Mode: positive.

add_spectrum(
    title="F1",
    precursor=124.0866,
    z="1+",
    peaks={42.033: (10, "C2H4N+"), 55.934: 2, 66.937: 2, 67.935: 1, 68.981: 2, 72.092: 1, 83.061: (10, "C4H7N2+"), 84.063: 3, 118.997: 1, 124.087: (100, "C6H10N3+ (precursor)")}
)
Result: The ion is C6H10N3+. A better scan would help confirm this. Confidence 0.97. tR 8.7 min.

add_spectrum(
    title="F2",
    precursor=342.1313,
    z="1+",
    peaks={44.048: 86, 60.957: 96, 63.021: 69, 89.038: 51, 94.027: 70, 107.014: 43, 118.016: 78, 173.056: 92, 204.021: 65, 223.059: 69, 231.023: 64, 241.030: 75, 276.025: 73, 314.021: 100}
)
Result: The ion is C17H21NNaO5+. This ion alone may not settle the call. Much of the strong signal is not assigned to this ion. tR 8.8 min.

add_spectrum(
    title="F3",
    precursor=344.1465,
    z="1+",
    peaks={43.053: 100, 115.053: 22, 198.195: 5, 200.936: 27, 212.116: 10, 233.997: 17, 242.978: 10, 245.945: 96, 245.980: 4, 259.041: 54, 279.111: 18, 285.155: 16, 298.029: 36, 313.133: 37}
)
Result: The ion is C17H23NNaO5+. This ion alone may not settle the call. Much of the strong signal is not assigned to this ion. tR 9.0 min.

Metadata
Sample origin: Aspergillus section Flavi
Acquired on: Agilent Quadrupole Time-of-Flight LC/MS
Medium: Czapek yeast agar (CYA)
Time: 7 days
Extract: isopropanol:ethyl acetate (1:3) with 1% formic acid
Material: agar culture plugs
Dataset: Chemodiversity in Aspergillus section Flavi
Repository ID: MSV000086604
